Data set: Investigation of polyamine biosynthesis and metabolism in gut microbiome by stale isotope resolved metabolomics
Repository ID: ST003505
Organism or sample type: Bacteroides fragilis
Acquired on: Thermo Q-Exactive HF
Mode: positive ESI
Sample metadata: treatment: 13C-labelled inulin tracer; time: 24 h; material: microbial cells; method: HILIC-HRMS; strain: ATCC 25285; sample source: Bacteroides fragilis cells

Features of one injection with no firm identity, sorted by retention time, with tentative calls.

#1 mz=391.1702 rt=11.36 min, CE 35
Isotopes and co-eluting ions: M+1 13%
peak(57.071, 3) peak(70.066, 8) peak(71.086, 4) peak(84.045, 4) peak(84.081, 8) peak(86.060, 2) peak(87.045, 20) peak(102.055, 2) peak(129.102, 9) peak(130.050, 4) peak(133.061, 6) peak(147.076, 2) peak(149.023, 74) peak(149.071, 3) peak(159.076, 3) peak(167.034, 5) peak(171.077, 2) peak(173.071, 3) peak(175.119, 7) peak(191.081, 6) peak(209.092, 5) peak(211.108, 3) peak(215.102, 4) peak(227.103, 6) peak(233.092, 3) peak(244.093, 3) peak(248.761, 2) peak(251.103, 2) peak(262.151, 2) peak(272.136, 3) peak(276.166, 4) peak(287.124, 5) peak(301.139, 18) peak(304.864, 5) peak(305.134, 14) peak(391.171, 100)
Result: Tentative formulas, best first: C16H27N2O9+ 0.58. Top candidate: [M+H]+ of C16H26N2O9. If C16H27N2O9+: peaks explained: 301.139 C13H21N2O6+, 287.124 C12H19N2O6+, 227.103 C10H15N2O4+, 215.102 C9H15N2O4+, 209.092 C10H13N2O3+, 191.081 C10H11N2O2+, 173.071 C10H9N2O+, 167.034 C8H7O4+, 149.071 C8H9N2O+, 149.023 C8H5O3+, 133.061 C4H9N2O3+, 130.050 C5H8NO3+, 129.102 C6H13N2O+, 87.045 C4H7O2+, 84.081 C5H10N+, 84.045 C4H6NO+, 71.086 C5H11+, 70.066 C4H8N+, 57.071 C4H9+.

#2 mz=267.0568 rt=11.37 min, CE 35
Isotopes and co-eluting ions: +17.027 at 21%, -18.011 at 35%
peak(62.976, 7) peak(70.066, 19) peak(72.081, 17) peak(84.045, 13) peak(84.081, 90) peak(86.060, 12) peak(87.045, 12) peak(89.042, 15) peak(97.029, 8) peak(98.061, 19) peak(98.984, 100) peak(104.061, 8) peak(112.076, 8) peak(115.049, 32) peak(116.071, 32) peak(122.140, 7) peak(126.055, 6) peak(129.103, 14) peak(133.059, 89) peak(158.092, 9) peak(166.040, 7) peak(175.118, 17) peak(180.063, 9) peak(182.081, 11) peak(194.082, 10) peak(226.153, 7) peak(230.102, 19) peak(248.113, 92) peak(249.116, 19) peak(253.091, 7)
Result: Small ions: 112.076 C6H10NO+, 98.061 C5H8NO+, 86.060 C4H8NO+, 84.045 C4H6NO+, 70.066 C4H8N+. Often a marker: 70.066 (proline immonium); isomers are possible.

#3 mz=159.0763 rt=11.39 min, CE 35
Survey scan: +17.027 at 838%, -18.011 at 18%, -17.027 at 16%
peak(56.050, 8) [C3H6N+] peak(57.940, 5) peak(58.066, 8) [C3H8N+] peak(67.981, 7) peak(68.011, 5) peak(70.066, 100) [C4H8N+ loss of C2H3NO3] peak(72.045, 10) [C3H6NO+ loss of C3H5NO2] peak(72.081, 15) [C4H10N+ loss of C2HNO3] peak(85.065, 8) [C5H9O+ loss of CH2N2O2] peak(86.060, 7) [C4H8NO+ loss of C2H3NO2] peak(88.040, 6) [C3H6NO2+ loss of C3H5NO] peak(89.108, 6) peak(102.092, 8) peak(113.071, 66) [C5H9N2O+ loss of CH2O2] peak(114.037, 52) peak(114.055, 42) [C5H8NO2+ loss of CH3NO] peak(114.067, 12) peak(115.087, 9) [C5H11N2O+ loss of CO2] peak(116.071, 7) [C5H10NO2+ loss of HNCO] peak(142.087, 8) peak(142.123, 13) peak(156.049, 5) peak(159.076, 34) [precursor]
Result: Likely formula C6H10N2O3 ([M+H]+, ion C6H11N2O3+). Confidence 0.73.

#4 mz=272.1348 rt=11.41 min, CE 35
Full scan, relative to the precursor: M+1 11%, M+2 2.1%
peak(60.056, 2) peak(70.066, 4) peak(84.081, 2) peak(98.060, 1) peak(112.087, 2) peak(115.087, 1) peak(125.071, 13) [C6H9N2O+] peak(129.102, 1) peak(141.102, 3) peak(152.082, 6) [C7H10N3O+] peak(153.066, 27) [C7H9N2O2+] peak(167.081, 2) peak(175.119, 3) peak(185.092, 2) peak(194.092, 2) peak(195.076, 57) [C9H11N2O3+ loss of CH7N3O] peak(196.080, 2) peak(212.103, 7) [C9H14N3O3+ loss of CH4N2O] peak(213.087, 100) [C9H13N2O4+ loss of CH5N3] peak(214.091, 3) peak(219.005, 1) peak(230.113, 2) peak(255.109, 16) [C10H15N4O4+ loss of NH3] peak(256.129, 2) peak(272.135, 97) [precursor]
Result: Likely formula C10H17N5O4 ([M+H]+, ion C10H18N5O4+). Class: Carboxylic acids and derivatives. Confidence 0.86.
Ranked candidates for C10H17N5O4 [M+H]+: cyclo(L-arginyl-aspartyl), N=C(N)NCCCC1NC(=O)C(CC(=O)O)NC1=O, p=30%; other, p=70%

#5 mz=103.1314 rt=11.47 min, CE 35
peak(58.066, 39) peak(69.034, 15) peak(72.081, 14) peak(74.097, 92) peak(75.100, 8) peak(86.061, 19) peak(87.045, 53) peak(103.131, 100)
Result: No confident match or formula.

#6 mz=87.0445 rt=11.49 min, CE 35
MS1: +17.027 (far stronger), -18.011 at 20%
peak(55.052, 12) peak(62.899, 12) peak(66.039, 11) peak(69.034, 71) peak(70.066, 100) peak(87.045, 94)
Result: Losses from the precursor: H2O to 69.034. Small ions: 69.034 C4H5O+.

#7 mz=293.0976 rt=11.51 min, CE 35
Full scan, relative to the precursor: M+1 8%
peak(67.941, 6) peak(70.066, 26) [C4H8N+] peak(72.081, 8) [C4H10N+] peak(80.084, 7) peak(84.045, 8) [C4H6NO+] peak(84.081, 19) [C5H10N+] peak(85.029, 7) [C4H5O2+] peak(86.061, 10) [C4H8NO+] peak(91.044, 5) peak(101.981, 5) peak(110.072, 6) peak(112.070, 5) peak(114.056, 9) [C5H8NO2+] peak(116.071, 15) [C5H10NO2+] peak(129.102, 14) [C6H13N2O+] peak(132.066, 74) [C5H10NO3+] peak(139.087, 6) [C7H11N2O+] peak(158.171, 6) peak(160.060, 100) [C6H10NO4+ (*CCN(CC(=O)O)CC(=O)O)] peak(175.119, 11) peak(230.138, 8) peak(258.082, 5) peak(276.144, 8) peak(293.097, 6) [precursor]
Result: [M+H]+ of C10H16N2O8, probably EDTA, O=C(O)CN(CCN(CC(=O)O)CC(=O)O)CC(=O)O. Class: Carboxylic acids and derivatives. This scan alone may not settle the call. Confidence 0.88.
Ranked candidates for C10H16N2O8 [M+H]+: EDTA, O=C(O)CN(CCN(CC(=O)O)CC(=O)O)CC(=O)O, p=88%; other, p=12%

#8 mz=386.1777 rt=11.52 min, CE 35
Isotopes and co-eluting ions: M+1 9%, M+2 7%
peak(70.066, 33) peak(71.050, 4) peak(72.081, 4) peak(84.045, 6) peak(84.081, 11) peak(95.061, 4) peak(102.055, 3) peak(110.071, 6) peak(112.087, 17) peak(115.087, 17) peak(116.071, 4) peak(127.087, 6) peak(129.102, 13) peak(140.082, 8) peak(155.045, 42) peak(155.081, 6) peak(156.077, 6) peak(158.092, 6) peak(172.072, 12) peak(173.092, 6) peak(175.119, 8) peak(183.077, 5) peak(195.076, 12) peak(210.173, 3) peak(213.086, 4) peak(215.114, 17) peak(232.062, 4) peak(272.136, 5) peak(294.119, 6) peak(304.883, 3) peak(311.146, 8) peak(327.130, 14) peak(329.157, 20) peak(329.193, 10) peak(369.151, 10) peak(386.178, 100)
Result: Losses from the precursor: C2H5NO2 to 311.146. Small ions: 173.092 C7H13N2O3+, 172.072 C6H10N3O3+, 158.092 C6H12N3O2+, 156.077 C6H10N3O2+, 155.045 C6H7N2O3+, 140.082 C6H10N3O+, 129.102 C6H13N2O+, 127.087 C6H11N2O+, 116.071 C5H10NO2+, 115.087 C5H11N2O+, 112.087 C5H10N3+, 110.071 C5H8N3+, 102.055 C4H8NO2+, 95.061 C5H7N2+, 84.081 C5H10N+, 84.045 C4H6NO+, 72.081 C4H10N+, 71.050 C4H7O+, 70.066 C4H8N+. Often a marker: 84.081 (lysine or pipecolate immonium), 84.045 (glutamate or glutamine fragment), 70.066 (proline immonium); isomers are possible.

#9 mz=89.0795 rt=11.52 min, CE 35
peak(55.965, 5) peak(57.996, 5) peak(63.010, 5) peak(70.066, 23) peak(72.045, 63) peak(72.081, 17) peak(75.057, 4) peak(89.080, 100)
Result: Not annotated. The spectrum may be mixed.

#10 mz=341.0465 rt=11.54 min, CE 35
peak(56.050, 21) [C3H6N+] peak(57.071, 45) [C4H9+] peak(69.071, 53) [C5H9+] peak(70.066, 33) [C4H8N+] peak(70.074, 27) peak(71.086, 26) [C5H11+] peak(73.029, 23) [C3H5O2+] peak(74.061, 20) [C3H8NO+] peak(81.070, 30) [C6H9+] peak(83.086, 43) [C6H11+] peak(84.045, 32) [C4H6NO+] peak(84.081, 33) [C5H10N+] peak(84.089, 48) peak(88.076, 22) [C4H10NO+] peak(97.101, 46) [C7H13+] peak(98.105, 43) peak(100.022, 22) [C4H6NS+] peak(100.076, 20) [C5H10NO+] peak(102.055, 60) [C4H8NO2+] peak(114.092, 24) [C6H12NO+] peak(120.012, 29) [C3H6NO2S+] peak(121.102, 27) [C9H13+] peak(129.103, 26) [C6H13N2O+] peak(130.050, 24) [C5H8NO3+] peak(135.117, 25) [C10H15+] peak(136.121, 20) peak(146.027, 46) [C5H8NO2S+] peak(166.000, 29) peak(194.979, 37) [C5H7O4S2+] peak(203.049, 20) [C7H11N2O3S+] peak(204.849, 29) peak(212.004, 100) [C5H10NO4S2+] peak(238.021, 31) [C7H12NO4S2+] peak(295.042, 34) [C9H15N2O5S2+ loss of CH2O2] peak(305.311, 51) peak(323.323, 40)
Result: Likely formula C10H16N2O7S2 ([M+H]+, ion C10H17N2O7S2+). Confidence 0.75. The spectrum may be mixed.
Ranked candidates for C10H16N2O7S2 [M+H]+: NC(CCC(=O)NC(CSSCC(=O)O)C(=O)O)C(=O)O (in silico), p=11%; other, p=89%

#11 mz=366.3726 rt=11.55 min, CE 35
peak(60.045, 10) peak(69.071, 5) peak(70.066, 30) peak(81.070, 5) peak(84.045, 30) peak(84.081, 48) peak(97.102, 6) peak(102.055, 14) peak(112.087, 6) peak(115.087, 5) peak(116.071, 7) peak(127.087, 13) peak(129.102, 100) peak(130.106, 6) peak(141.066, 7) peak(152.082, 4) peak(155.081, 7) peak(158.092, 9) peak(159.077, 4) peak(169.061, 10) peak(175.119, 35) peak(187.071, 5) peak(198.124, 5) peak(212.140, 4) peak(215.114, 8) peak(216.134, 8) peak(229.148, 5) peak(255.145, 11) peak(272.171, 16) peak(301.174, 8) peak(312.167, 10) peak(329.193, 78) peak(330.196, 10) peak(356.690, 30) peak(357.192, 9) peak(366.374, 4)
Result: Ion formula probably C24H48NO+. This scan alone may not settle the call. Some main peaks are unassigned, so the spectrum may be mixed. The spectrum may be mixed.

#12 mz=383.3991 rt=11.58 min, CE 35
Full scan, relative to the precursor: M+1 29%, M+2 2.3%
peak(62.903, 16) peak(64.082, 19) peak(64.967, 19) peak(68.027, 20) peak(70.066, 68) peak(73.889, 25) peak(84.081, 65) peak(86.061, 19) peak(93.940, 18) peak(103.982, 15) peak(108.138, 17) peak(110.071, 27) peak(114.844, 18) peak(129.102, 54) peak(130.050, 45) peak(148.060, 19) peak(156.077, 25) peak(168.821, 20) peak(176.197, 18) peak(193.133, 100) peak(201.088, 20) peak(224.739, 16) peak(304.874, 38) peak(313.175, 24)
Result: Ion formula probably C24H51N2O+. This ion alone may not settle the call. Some main peaks are unassigned, so the spectrum may be mixed.

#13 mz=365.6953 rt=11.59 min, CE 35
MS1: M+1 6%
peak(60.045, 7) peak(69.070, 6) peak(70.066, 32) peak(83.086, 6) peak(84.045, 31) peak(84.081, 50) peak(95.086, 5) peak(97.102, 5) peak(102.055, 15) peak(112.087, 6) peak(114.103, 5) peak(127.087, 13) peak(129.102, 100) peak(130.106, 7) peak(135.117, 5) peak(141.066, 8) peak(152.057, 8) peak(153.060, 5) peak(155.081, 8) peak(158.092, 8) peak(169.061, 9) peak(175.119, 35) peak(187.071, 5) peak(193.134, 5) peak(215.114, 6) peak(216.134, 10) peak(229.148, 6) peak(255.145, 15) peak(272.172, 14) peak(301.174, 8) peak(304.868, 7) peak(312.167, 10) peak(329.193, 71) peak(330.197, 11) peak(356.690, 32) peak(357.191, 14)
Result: Small ions: 158.092 C6H12N3O2+, 141.066 C6H9N2O2+, 129.102 C6H13N2O+, 127.087 C6H11N2O+, 112.087 C5H10N3+, 102.055 C4H8NO2+, 84.081 C5H10N+, 84.045 C4H6NO+, 83.086 C6H11+, 70.066 C4H8N+, 69.070 C5H9+, 60.045 C2H6NO+. Often a marker: 84.081 (lysine or pipecolate immonium), 84.045 (glutamate or glutamine fragment), 70.066 (proline immonium); isomers are possible.

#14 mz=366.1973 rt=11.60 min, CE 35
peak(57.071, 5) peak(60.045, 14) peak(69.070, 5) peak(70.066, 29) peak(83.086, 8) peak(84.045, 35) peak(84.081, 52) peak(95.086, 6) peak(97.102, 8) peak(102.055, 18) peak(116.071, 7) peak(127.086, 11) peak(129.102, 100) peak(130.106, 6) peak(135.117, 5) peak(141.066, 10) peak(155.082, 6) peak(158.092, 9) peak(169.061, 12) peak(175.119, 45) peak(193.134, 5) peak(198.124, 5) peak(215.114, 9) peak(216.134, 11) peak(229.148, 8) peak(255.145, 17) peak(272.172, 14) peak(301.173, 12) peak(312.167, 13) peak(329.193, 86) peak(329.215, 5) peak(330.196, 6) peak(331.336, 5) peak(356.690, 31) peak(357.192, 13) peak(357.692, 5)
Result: Small ions: 158.092 C6H12N3O2+, 141.066 C6H9N2O2+, 129.102 C6H13N2O+, 116.071 C5H10NO2+, 102.055 C4H8NO2+, 97.102 C7H13+, 95.086 C7H11+, 84.081 C5H10N+, 84.045 C4H6NO+, 83.086 C6H11+, 70.066 C4H8N+, 60.045 C2H6NO+, 57.071 C4H9+. Often a marker: 84.081 (lysine or pipecolate immonium), 84.045 (glutamate or glutamine fragment), 70.066 (proline immonium); isomers are possible. The spectrum may be mixed.

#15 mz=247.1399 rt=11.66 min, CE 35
peak(58.066, 18) [C3H8N+] peak(60.056, 9) peak(70.066, 23) [C4H8N+] peak(72.081, 22) [C4H10N+] peak(75.092, 4) [C3H11N2+] peak(84.081, 16) [C5H10N+] peak(100.040, 7) [C4H6NO2+] peak(112.087, 5) [C5H10N3+] peak(112.112, 40) [C7H14N+] peak(113.116, 5) peak(116.071, 10) [C5H10NO2+] peak(128.071, 5) [C6H10NO2+] peak(129.139, 24) [C7H17N2+] peak(130.098, 15) [C5H12N3O+] peak(136.062, 14) [C4H10NO4+] peak(142.086, 25) [C7H12NO2+] peak(146.165, 24) peak(149.071, 6) [C8H9N2O+ loss of CH10N2O3] peak(150.055, 3) peak(154.086, 31) [C8H12NO2+ loss of CH7N3O2] peak(158.093, 9) [C6H12N3O2+ loss of C3H7NO2] peak(169.007, 19) peak(172.097, 45) [C8H14NO3+ loss of CH5N3O] peak(173.101, 6) peak(175.119, 13) [C6H15N4O2+ loss of C3H4O2] peak(188.092, 9) [C8H14NO4+ loss of CH5N3] peak(189.123, 13) [C8H17N2O3+ loss of CH2N2O] peak(207.856, 3) peak(211.017, 6) peak(211.144, 8) peak(225.043, 4) peak(228.171, 3) peak(229.155, 100) peak(230.114, 6) [C9H16N3O4+ loss of NH3] peak(230.158, 18) peak(247.140, 54) [precursor]
Result: Likely formula C9H18N4O4 ([M+H]+, ion C9H19N4O4+). Class: Carboxylic acids and derivatives. Confidence 0.91.

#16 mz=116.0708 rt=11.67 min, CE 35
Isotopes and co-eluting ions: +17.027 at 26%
peak(58.066, 5) [C3H8N+ loss of C2H2O2] peak(60.926, 4) peak(70.066, 100) [C4H8N+ loss of CH2O2] peak(74.097, 5) peak(76.906, 5) peak(77.021, 4) peak(98.061, 7) [C5H8NO+ loss of H2O] peak(98.097, 5) peak(100.063, 5) peak(116.071, 35) [precursor]
Result: Likely Proline, O=C(O)C1CCCN1 or a close isomer (C5H9NO2, [M+H]+). Class: Carboxylic acids and derivatives. Confidence 0.77.
Ranked candidates for C5H9NO2 [M+H]+: Proline, O=C(O)C1CCCN1, p=38%; 2-(prop-1-enylamino)acetic acid, CC=CNCC(=O)O, p=3%; other, p=59%
